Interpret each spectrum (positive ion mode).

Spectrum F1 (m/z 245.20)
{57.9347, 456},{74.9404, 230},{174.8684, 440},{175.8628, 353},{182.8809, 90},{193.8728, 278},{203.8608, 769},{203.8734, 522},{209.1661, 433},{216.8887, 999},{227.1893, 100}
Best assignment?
Likely inorganic or metal-containing ion. Confidence 0.80. Observed at 966 s.

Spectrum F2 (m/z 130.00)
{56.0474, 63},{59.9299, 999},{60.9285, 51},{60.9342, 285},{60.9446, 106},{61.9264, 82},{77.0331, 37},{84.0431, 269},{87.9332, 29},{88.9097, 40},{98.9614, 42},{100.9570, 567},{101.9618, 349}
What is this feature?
Likely inorganic or metal-containing ion. Confidence 0.80. Observed at 965 s.

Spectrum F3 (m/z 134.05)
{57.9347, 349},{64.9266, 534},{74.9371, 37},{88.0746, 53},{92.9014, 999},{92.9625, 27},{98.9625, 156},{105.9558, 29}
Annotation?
Likely inorganic or metal-containing ion. Confidence 0.80. Observed at 967 s.

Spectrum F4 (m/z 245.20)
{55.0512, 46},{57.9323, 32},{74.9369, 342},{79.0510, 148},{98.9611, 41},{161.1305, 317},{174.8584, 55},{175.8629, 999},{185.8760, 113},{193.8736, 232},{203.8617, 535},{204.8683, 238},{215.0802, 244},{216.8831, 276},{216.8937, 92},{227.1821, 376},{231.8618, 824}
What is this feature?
Likely inorganic or metal-containing ion. A better scan would help confirm this. Confidence 0.78. Observed at 963 s.

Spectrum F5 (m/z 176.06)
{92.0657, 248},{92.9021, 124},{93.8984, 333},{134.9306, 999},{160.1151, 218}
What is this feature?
Likely inorganic or metal-containing ion. A better scan would help confirm this. Confidence 0.78. Observed at 964 s.

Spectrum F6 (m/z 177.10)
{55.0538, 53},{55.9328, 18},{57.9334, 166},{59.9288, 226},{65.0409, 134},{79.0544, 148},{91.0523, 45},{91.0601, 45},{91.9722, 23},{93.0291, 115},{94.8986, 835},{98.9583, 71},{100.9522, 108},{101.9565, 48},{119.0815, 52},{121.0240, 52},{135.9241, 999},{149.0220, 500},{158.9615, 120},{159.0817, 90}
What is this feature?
Small ions: 119.0815 C4H11N2O2+, 79.0544 C6H7+, 55.0538 C4H7+. No confident formula. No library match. Observed at 965 s.

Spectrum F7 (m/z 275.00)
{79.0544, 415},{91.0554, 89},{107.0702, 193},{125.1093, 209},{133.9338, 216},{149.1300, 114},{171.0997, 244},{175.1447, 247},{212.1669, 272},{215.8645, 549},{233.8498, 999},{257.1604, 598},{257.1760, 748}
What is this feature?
No confident formula. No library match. Observed at 966 s.

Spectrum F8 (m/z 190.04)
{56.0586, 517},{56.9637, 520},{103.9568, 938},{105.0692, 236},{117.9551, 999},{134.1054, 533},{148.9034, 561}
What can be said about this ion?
Likely inorganic or metal-containing ion. A better scan would help confirm this. Confidence 0.78. Observed at 967 s.

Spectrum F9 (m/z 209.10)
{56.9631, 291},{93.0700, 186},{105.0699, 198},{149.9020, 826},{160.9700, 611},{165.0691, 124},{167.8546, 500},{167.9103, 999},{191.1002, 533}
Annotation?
Likely inorganic or metal-containing ion. A better scan would help confirm this. Confidence 0.78. Observed at 966 s.

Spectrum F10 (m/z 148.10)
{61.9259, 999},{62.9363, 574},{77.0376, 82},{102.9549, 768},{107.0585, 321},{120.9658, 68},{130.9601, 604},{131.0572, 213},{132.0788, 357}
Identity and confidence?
Likely inorganic or metal-containing ion. Confidence 0.80. Observed at 964 s.

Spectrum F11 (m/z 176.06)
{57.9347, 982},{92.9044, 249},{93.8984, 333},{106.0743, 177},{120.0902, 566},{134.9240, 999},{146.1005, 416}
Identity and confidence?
Likely inorganic or metal-containing ion. A better scan would help confirm this. Confidence 0.78. Observed at 966 s.

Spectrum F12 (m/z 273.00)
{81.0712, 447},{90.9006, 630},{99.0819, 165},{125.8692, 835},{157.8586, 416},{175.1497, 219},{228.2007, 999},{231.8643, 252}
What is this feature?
Likely inorganic or metal-containing ion. A better scan would help confirm this. Confidence 0.78. Observed at 963 s.

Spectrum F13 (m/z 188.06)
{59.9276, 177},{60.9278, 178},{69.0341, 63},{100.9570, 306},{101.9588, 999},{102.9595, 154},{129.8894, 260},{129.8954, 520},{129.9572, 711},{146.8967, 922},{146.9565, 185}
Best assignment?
Likely inorganic or metal-containing ion. A better scan would help confirm this. Confidence 0.78. Observed at 966 s.

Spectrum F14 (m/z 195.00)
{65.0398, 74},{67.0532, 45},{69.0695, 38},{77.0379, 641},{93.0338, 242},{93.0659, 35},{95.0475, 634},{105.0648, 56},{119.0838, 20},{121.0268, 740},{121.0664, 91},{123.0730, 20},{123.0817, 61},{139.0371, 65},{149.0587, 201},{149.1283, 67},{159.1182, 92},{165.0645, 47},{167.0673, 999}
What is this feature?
No confident formula. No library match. Observed at 965 s.

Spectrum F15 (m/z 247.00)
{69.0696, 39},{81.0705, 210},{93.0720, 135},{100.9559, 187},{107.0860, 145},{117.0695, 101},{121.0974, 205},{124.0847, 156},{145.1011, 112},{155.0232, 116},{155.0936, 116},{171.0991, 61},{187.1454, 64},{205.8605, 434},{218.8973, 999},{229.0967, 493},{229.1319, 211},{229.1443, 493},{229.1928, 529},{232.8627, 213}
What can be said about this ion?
Likely inorganic or metal-containing ion. A better scan would help confirm this. Confidence 0.78. Observed at 963 s.

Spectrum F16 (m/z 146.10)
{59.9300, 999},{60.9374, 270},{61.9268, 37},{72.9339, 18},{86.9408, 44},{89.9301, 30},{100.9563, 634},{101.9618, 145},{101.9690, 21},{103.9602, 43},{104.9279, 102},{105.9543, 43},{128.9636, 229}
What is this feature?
Likely inorganic or metal-containing ion. Confidence 0.80. Observed at 965 s.

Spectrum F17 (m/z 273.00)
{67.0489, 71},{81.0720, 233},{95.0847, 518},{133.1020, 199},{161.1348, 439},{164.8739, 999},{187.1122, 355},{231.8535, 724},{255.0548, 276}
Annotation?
Likely inorganic or metal-containing ion. A better scan would help confirm this. Confidence 0.78. Observed at 966 s.

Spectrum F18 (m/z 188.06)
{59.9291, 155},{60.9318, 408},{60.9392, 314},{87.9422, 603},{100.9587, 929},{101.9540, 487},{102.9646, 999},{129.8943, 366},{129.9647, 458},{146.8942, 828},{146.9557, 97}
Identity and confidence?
Likely inorganic or metal-containing ion. Confidence 0.80. Observed at 964 s.

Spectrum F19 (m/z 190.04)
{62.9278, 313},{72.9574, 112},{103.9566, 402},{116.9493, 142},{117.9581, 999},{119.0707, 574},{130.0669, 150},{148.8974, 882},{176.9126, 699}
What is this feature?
Likely inorganic or metal-containing ion. A better scan would help confirm this. Confidence 0.78. Observed at 964 s.

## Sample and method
Source: Mus musculus
Acquired on: ABI Sciex 5600 TripleTOF
Run details: material: serum; genotype: wild type; treatment: none (chow diet); chromatography: Reversed phase; ACQUITY UPLC BEH C18 (100 x 2.1mm,1.7um)
Data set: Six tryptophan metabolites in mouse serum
